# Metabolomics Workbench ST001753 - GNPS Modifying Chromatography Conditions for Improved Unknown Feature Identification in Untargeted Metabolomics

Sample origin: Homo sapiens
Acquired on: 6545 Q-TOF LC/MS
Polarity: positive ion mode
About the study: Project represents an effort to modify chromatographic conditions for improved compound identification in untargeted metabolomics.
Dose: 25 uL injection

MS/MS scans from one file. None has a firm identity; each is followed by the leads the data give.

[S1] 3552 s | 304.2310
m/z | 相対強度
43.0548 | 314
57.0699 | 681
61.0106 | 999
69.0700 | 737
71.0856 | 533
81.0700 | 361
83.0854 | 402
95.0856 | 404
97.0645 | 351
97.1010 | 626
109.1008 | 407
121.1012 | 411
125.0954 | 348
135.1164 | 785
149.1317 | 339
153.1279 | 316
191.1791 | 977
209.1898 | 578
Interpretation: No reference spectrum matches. Ranked ion formulas (unconfirmed): C16H34NO2S+ 0.60. If right, neutral C16H33NO2S, [M+H]+. Assuming C16H34NO2S+: main product ions: 209.1898 C14H25O+, 191.1791 C14H23+, 153.1279 C10H17O+, 149.1317 C11H17+, 135.1164 C10H15+, 125.0954 C8H13O+, 121.1012 C9H13+, 109.1008 C8H13+, 97.1010 C7H13+, 97.0645 C6H9O+, 95.0856 C7H11+, 83.0854 C6H11+, 81.0700 C6H9+, 71.0856 C5H11+, 69.0700 C5H9+, 61.0106 C2H5S+, 57.0699 C4H9+, 43.0548 C3H7+.

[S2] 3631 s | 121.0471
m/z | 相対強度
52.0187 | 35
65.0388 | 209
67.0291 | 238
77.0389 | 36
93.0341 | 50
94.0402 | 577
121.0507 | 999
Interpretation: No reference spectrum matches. Formula: undetermined. By mass alone: 67.0291 C3H3N2+.

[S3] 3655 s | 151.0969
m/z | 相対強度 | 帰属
41.0389 | 103 | C3H5+ (loss of C3H10O4)
45.0337 | 999 | C2H5O+ (loss of C4H10O3)
55.0543 | 94 | C4H7+ (loss of C2H8O4)
67.0539 | 71 | C5H7+ (loss of CH8O4)
81.0342 | 60 | C5H5O+ (loss of CH10O3)
81.0686 | 43 | 
81.9353 | 44 | 
91.0533 | 81 | 
95.0852 | 125 | 
105.0681 | 43 | 
Interpretation: Tentative composition C6H15O4+. The call may need more than this one scan.

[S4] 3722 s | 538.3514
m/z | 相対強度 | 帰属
104.1067 | 675 | C5H14NO+
184.0730 | 731 | C5H15NO4P+
337.2743 | 33 | C21H37O3+
520.3376 | 195 | C26H51NO7P+ (loss of H2O)
538.3497 | 999 | C26H53NO8P+ (precursor)
Interpretation: Probably LPC 18:1;O, C26H52NO8P, as [M+H]+.

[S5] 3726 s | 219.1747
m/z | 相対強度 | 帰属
41.0393 | 88 | C3H5+ (loss of C12H18O)
55.0541 | 48 | C4H7+ (loss of C11H16O)
57.0701 | 999 | C4H9+ (loss of C11H14O)
105.0699 | 41 | C8H9+ (loss of C7H14O)
119.0860 | 144 | C9H11+ (loss of C6H12O)
123.0801 | 64 | C8H11O+ (loss of C7H12)
131.0838 | 43 | 
135.0788 | 64 | 
159.1173 | 44 | C12H15+ (loss of C3H8O)
161.1343 | 68 | 
163.1115 | 59 | C11H15O+ (loss of C4H8)
177.1246 | 46 | 
203.1424 | 185 | C14H19O+ (loss of CH4)
219.1738 | 470 | C15H23O+ (precursor)
Interpretation: [M+H-H2O]+ of C15H24O2; best candidate, uncertain: 3,5-Di-tert-butyl-4-hydroxybenzyl alcohol, CC(C)(C)c1cc(CO)cc(C(C)(C)C)c1O.
Structure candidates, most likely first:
- 0.51 3,5-Di-tert-butyl-4-hydroxybenzyl alcohol, CC(C)(C)c1cc(CO)cc(C(C)(C)C)c1O as [M+H-H2O]+
- 0.05 C=C1C=C(C(C)(C)C)C(=O)C(C(C)(C)C)=C1 as [M+H]+
- 0.44 something else

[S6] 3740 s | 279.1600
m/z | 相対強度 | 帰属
57.0701 | 382 | C4H9+
81.0697 | 104 | C6H9+ (loss of C10H14O4)
95.0859 | 57 | C7H11+ (loss of C9H12O4)
149.0233 | 999 | C8H5O3+ (loss of C8H18O)
219.1744 | 116 | 
Interpretation: [M+H]+ of C16H22O4; a weak lead is Dibutyl phthalate, CCCCOC(=O)c1ccccc1C(=O)OCCCC or something close to it. Class: Benzene and substituted derivatives.
Structure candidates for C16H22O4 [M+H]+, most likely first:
- 0.64 Dibutyl phthalate, CCCCOC(=O)c1ccccc1C(=O)OCCCC
- 0.08 Diisobutyl phthalate, CC(C)COC(=O)c1ccccc1C(=O)OCC(C)C
- 0.28 something else

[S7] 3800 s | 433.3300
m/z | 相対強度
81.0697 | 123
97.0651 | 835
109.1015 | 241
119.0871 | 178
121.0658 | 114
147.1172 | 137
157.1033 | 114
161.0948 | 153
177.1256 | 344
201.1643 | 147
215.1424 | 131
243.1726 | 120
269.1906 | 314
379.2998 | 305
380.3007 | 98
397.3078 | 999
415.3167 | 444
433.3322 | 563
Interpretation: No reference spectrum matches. Ranked ion formulas (unconfirmed): C25H46NaO4+ 0.10. Losses from the precursor: 2 H2O to 397.3078. By mass alone: 147.1172 C11H15+, 109.1015 C8H13+, 97.0651 C6H9O+, 81.0697 C6H9+.

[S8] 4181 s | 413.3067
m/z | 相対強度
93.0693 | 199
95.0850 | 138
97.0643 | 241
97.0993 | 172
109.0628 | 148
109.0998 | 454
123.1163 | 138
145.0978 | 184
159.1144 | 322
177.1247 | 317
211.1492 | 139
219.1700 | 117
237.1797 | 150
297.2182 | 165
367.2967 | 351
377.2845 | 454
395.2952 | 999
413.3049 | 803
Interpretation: Tentative composition C27H41O3+.

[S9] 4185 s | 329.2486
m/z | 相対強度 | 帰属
67.0536 | 390 | C5H7+
69.0707 | 317 | C5H9+
79.0532 | 354 | C6H7+
81.0695 | 371 | C6H9+
83.0852 | 632 | C6H11+
95.0856 | 752 | C7H11+
98.9841 | 253 | 
109.1006 | 354 | C8H13+
117.0691 | 563 | C9H9+
119.0857 | 643 | C9H11+
121.1002 | 348 | C9H13+
131.0838 | 999 | 
133.0998 | 638 | 
145.1000 | 631 | C11H13+ (loss of C11H20O2)
147.1154 | 522 | 
159.1174 | 490 | C12H15+ (loss of C10H18O2)
173.1328 | 925 | C13H17+ (loss of C9H16O2)
329.2469 | 964 | C22H33O2+ (precursor)
Interpretation: The ion is C22H33O2+.

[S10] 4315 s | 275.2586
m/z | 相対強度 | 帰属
43.0543 | 126 | C3H7+
45.0340 | 999 | C2H5O+
55.0538 | 49 | C4H7+
57.0701 | 361 | C4H9+
63.0440 | 71 | C2H7O2+
71.0855 | 284 | C5H11+
85.1008 | 108 | C6H13+ (loss of C10H22O3)
89.0597 | 314 | 
Interpretation: [M+H]+ of C16H34O3; probably 2-(2-dodecoxyethoxy)ethanol, CCCCCCCCCCCCOCCOCCO or a near isomer. Class: Organooxygen compounds.
Structure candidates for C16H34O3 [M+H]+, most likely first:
- 0.73 2-(2-dodecoxyethoxy)ethanol, CCCCCCCCCCCCOCCOCCO
- 0.27 something else

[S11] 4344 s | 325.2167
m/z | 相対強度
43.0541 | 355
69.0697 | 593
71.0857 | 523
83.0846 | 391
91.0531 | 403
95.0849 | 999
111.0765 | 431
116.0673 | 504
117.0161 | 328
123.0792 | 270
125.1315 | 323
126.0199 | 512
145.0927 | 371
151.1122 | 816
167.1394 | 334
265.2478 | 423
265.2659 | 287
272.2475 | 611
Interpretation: Tentative composition C22H29O2+.

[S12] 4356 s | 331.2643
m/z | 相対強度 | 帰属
55.0537 | 262 | C4H7+
57.0702 | 304 | C4H9+
67.0541 | 496 | C5H7+
69.0703 | 490 | C5H9+
79.0541 | 481 | C6H7+
81.0695 | 628 | C6H9+
91.0541 | 373 | C7H7+
93.0704 | 336 | C7H9+
95.0851 | 430 | C7H11+
105.0693 | 999 | C8H9+
109.1006 | 380 | C8H13+
119.0851 | 578 | C9H11+
121.1004 | 253 | C9H13+
131.0848 | 602 | C10H11+
133.1004 | 651 | C10H13+ (loss of C12H22O2)
135.1169 | 294 | C10H15+ (loss of C12H20O2)
203.1797 | 329 | C15H23+ (loss of C7H12O2)
331.2615 | 644 | C22H35O2+ (precursor)
Interpretation: Likely formula C22H34O2 ([M+H]+, ion C22H35O2+). Class: Fatty Acyls.

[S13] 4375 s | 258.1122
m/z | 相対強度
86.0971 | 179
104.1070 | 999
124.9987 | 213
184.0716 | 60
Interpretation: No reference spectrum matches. Ranked ion formulas (unconfirmed): C15H16NO3+ 0.24. By mass alone: 104.1070 C5H14NO+.

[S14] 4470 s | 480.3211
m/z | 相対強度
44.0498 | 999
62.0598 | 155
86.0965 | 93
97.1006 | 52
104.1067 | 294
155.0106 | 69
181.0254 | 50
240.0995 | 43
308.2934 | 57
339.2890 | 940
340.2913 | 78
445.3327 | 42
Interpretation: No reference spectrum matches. Formula: undetermined. By mass alone: 104.1067 C5H14NO+, 97.1006 C7H13+, 86.0965 C5H12N+, 62.0598 C2H8NO+, 44.0498 C2H6N+.

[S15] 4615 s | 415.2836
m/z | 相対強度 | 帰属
57.0698 | 32 | C4H9+
81.0693 | 41 | C6H9+
95.0855 | 26 | C7H11+
105.0690 | 37 | C8H9+
109.1010 | 75 | C8H13+
119.0855 | 117 | C9H11+
147.1174 | 35 | C11H15+
161.1315 | 27 | C12H17+
173.1308 | 28 | 
201.1619 | 41 | 
231.2066 | 27 | 
295.1936 | 45 | 
303.2329 | 25 | 
322.2575 | 29 | 
369.3127 | 40 | 
387.3227 | 32 | 
397.3442 | 45 | 
415.2812 | 999 | C24H40NaO4+ (precursor)
Interpretation: Tentative composition C24H40NaO4+. This ion alone may not settle the call.

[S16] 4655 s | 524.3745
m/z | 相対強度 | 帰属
86.0965 | 56 | C5H12N+
104.1075 | 930 | C5H14NO+
184.0743 | 999 | 
506.3613 | 156 | C26H53NO6P+ (loss of H2O)
524.3729 | 805 | C26H55NO7P+ (precursor)
Interpretation: The ion is C26H55NO7P+. Class: Glycerophospholipids.

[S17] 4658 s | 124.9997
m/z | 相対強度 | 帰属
41.0379 | 92 | 
43.0173 | 45 | C2H3O+ (loss of H3O3P)
45.0340 | 859 | C2H5O+ (loss of HPO3)
57.0708 | 72 | 
80.9742 | 658 | H2O3P+ (loss of C2H4O)
81.0697 | 61 | 
98.9834 | 999 | H4O4P+ (loss of C2H2)
125.0001 | 120 | C2H6O4P+ (precursor)
Interpretation: Likely formula C2H5O4P ([M+H]+, ion C2H6O4P+).
Structure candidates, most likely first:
- 0.39 O=P1(O)OCCO1 as [M+H]+
- 0.08 2-Hydroxyethyl phosphate, O=P(O)(O)OCCO as [M+H-H2O]+
- 0.53 something else

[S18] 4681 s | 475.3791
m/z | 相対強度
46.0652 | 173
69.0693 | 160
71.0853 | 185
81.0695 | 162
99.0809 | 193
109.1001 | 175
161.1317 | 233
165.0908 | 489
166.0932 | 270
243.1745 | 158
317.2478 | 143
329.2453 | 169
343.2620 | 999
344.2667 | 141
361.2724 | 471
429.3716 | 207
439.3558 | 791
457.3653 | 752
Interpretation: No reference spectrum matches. Formula: undetermined. Losses from the precursor: 2 H2O to 439.3558, CH2O2 to 429.3716. By mass alone: 161.1317 C12H17+, 81.0695 C6H9+, 71.0853 C5H11+, 69.0693 C5H9+, 46.0652 C2H8N+.

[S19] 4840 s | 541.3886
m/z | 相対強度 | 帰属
57.0701 | 25 | C4H9+
71.0858 | 20 | C5H11+
74.0966 | 42 | 
81.0697 | 25 | C6H9+
97.1005 | 16 | C7H13+
121.1001 | 15 | C9H13+
123.1162 | 18 | C9H15+
141.1274 | 25 | C9H17O+
263.2364 | 14 | C18H31O+
279.2320 | 17 | C18H31O2+
347.2939 | 100 | C23H39O2+ (loss of C9H15NaO3)
365.3061 | 13 | 
375.2888 | 14 | C24H39O3+ (loss of C8H15NaO2)
469.4038 | 15 | 
487.4095 | 29 | 
505.4215 | 40 | 
523.4351 | 23 | 
541.3856 | 999 | C32H54NaO5+ (precursor)
Interpretation: Tentative composition C32H54NaO5+. This ion alone may not settle the call.

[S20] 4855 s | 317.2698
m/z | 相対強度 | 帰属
57.0694 | 619 | C4H9+
67.0540 | 335 | C5H7+
69.0696 | 999 | C5H9+
71.0478 | 258 | 
71.0854 | 776 | C5H11+
81.0695 | 684 | C6H9+
83.0851 | 424 | C6H11+
85.1000 | 287 | 
93.0690 | 293 | C7H9+
95.0851 | 745 | C7H11+
97.1002 | 311 | C7H13+
111.0789 | 188 | 
119.0855 | 408 | C9H11+ (loss of C9H26O4)
133.1004 | 500 | C10H13+ (loss of C8H24O4)
137.1309 | 278 | 
141.1257 | 201 | 
155.1428 | 191 | C10H19O+ (loss of C8H18O3)
161.1300 | 235 | 
Interpretation: [M+H]+ of C18H36O4; probably 9,10-Dihydroxystearic acid, CCCCCCCCC(O)C(O)CCCCCCCC(=O)O or a near isomer. Class: Fatty Acyls.

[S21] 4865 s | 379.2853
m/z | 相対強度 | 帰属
57.0697 | 195 | C4H9+
67.0541 | 151 | C5H7+
69.0704 | 245 | C5H9+
81.0693 | 156 | C6H9+
95.0860 | 170 | C7H11+
97.1008 | 175 | C7H13+
105.0699 | 129 | C8H9+
133.1012 | 123 | C10H13+
135.0801 | 119 | C9H11O+
135.1168 | 142 | C10H15+
173.1322 | 131 | C13H17+
175.1484 | 142 | C13H19+
277.2152 | 161 | C18H29O2+ (loss of C5H10O2)
319.2635 | 496 | C21H35O2+ (loss of C2H4O2)
325.2532 | 143 | C23H33O+ (loss of 3 H2O)
333.2798 | 149 | 
343.2643 | 999 | 
361.2763 | 172 | 
Interpretation: The ion is C23H39O4+.

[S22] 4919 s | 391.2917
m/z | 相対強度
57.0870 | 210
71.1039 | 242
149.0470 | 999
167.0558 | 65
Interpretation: Likely siloxane background ion.

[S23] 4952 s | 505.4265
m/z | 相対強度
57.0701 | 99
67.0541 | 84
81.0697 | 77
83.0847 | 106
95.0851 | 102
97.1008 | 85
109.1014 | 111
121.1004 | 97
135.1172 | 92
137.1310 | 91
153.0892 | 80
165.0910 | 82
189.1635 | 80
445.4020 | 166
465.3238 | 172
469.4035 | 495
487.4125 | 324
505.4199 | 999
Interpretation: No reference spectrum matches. Formula: undetermined. Losses from the precursor: 2 H2O to 469.4035. By mass alone: 165.0910 C10H13O2+, 135.1172 C10H15+, 109.1014 C8H13+, 97.1008 C7H13+, 95.0851 C7H11+, 81.0697 C6H9+, 67.0541 C5H7+, 57.0701 C4H9+.

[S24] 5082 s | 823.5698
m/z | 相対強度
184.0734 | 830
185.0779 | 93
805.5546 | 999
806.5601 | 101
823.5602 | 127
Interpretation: Tentative composition C46H81NO9P+. The selected precursor is its M+1 isotope peak.

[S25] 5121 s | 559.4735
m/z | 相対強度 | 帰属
55.0546 | 30 | C4H7+
57.0705 | 28 | C4H9+
67.0548 | 32 | C5H7+
69.0698 | 23 | C5H9+
81.0693 | 29 | C6H9+
95.0857 | 45 | C7H11+
97.1001 | 42 | C7H13+
109.1012 | 35 | C8H13+
199.1478 | 22 | C15H19+
279.2309 | 26 | C18H31O2+
293.2472 | 24 | C19H33O2+
301.2511 | 22 | C21H33O+
319.2633 | 29 | C21H35O2+
447.3461 | 22 | C28H47O4+ (loss of C8H16)
523.4489 | 95 | C36H59O2+ (loss of 2 H2O)
524.4539 | 27 | 
541.4598 | 102 | C36H61O3+ (loss of H2O)
559.4703 | 999 | C36H63O4+ (precursor)
Interpretation: Tentative composition C36H63O4+.
